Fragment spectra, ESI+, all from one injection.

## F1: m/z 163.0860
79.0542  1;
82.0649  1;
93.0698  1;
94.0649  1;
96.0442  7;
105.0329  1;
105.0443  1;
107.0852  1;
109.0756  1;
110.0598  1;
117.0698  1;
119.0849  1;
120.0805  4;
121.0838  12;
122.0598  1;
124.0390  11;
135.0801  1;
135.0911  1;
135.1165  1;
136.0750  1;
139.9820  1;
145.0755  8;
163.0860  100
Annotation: Ion C9H11N2O+, likely [M+H]+ of C9H10N2O; structure open. tR 2.9 min.

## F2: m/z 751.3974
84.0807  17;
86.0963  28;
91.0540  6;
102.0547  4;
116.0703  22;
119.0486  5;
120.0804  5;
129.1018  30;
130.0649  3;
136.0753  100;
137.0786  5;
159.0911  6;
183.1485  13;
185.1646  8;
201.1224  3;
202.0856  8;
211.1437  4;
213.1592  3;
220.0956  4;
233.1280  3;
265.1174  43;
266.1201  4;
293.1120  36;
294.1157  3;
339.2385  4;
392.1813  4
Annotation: Low-mass fragments fit 159.0911 C10H11N2+, 136.0753 C8H10NO+, 129.1018 C6H13N2O+, 116.0703 C5H10NO2+, 91.0540 C7H7+, 86.0963 C5H12N+, 84.0807 C5H10N+. Formula candidates: C38H59N2O13+ 0.11. tR 3.1 min.

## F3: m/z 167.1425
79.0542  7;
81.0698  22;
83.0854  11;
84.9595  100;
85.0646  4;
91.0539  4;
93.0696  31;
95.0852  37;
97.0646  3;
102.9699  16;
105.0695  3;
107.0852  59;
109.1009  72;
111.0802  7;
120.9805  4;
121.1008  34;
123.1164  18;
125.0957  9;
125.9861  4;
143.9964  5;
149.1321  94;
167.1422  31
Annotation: Composition C11H19O+; not identified further. tR 3.0 min.
Assigned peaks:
m/z 167.1422 precursor
m/z 149.1321 C11H17+
m/z 125.0957 C8H13O+
m/z 123.1164 C9H15+
m/z 121.1008 C9H13+
m/z 111.0802 C7H11O+
m/z 109.1009 C8H13+
m/z 107.0852 C8H11+
m/z 95.0852 C7H11+
m/z 93.0696 C7H9+
m/z 85.0646 C5H9O+
m/z 83.0854 C6H11+
m/z 81.0698 C6H9+
m/z 79.0542 C6H7+

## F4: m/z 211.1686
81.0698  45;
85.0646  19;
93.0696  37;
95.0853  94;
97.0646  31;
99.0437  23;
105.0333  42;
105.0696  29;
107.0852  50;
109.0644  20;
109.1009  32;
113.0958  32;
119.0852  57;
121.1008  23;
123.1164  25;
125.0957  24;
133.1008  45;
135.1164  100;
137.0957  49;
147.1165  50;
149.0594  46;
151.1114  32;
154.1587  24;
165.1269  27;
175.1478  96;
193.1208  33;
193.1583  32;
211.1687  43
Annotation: Losses from the precursor: H2O to 193.1583, 2 H2O to 175.1478, C2H6O to 165.1269. Low-mass fragments fit 165.1269 C11H17O+, 154.1587 C10H20N+, 151.1114 C10H15O+, 137.0957 C9H13O+, 135.1164 C10H15+, 125.0957 C8H13O+, 123.1164 C9H15+, 121.1008 C9H13+, 113.0958 C7H13O+, 109.1009 C8H13+, 109.0644 C7H9O+, 107.0852 C8H11+, 99.0437 C5H7O2+, 97.0646 C6H9O+, 95.0853 C7H11+, 93.0696 C7H9+, 85.0646 C5H9O+, 81.0698 C6H9+. tR 3.0 min.

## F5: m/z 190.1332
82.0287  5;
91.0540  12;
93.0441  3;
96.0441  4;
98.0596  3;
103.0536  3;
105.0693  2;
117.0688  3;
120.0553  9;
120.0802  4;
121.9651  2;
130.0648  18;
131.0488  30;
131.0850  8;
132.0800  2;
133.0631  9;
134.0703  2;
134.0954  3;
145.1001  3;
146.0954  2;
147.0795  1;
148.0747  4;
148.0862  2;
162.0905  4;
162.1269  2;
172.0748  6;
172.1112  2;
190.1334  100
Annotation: Tentative composition C11H16N3+. tR 3.0 min.
Assigned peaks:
m/z 190.1334 precursor
m/z 148.0862 C8H10N3+
m/z 146.0954 C10H12N+
m/z 134.0954 C9H12N+
m/z 134.0703 C7H8N3+
m/z 133.0631 C7H7N3+•
m/z 132.0800 C9H10N+
m/z 131.0850 C10H11+
m/z 130.0648 C9H8N+
m/z 120.0802 C8H10N+
m/z 120.0553 C6H6N3+
m/z 117.0688 C9H9+
m/z 105.0693 C8H9+
m/z 103.0536 C8H7+
m/z 93.0441 C5H5N2+
m/z 91.0540 C7H7+

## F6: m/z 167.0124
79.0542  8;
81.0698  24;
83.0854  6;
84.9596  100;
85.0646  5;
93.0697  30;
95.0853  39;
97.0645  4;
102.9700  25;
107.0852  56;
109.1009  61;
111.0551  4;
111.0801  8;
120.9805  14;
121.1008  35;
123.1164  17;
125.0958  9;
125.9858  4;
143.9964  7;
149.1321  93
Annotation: Reads as calcium adduct ion (CaC5H7N2O2+). tR 2.9 min.

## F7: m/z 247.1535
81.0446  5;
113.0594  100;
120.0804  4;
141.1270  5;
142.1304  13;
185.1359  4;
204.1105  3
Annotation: Tentative composition C12H23O5+. A better scan would help confirm this. tR 2.9 min.
Assigned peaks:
m/z 141.1270 C9H17O+
m/z 113.0594 C6H9O2+
Chance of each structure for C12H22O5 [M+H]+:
0.19 Cladoscyclitol D, CCCCCC1=C(CO)C(O)C(O)C(O)C1O
0.05 2-[2-(2-ethoxyethoxy)ethoxy]ethyl 2-methylprop-2-enoate, C=C(C)C(=O)OCCOCCOCCOCC
0.76 none of these

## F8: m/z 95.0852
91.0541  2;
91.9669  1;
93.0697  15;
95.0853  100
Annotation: Composition C7H11+; not identified further. tR 3.0 min.

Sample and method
Sample origin: Homo sapiens
Acquired on: Q Exactive
Study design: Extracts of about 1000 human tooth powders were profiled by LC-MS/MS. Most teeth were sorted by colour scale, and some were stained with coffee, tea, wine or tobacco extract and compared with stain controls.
Material: tooth powder
Clinical group: no disease reported
Extract: methanol-water (1:1)
Method: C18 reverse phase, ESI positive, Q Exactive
Project: phase2 1000 teeth
Keywords: Teeth, Stains
MassIVE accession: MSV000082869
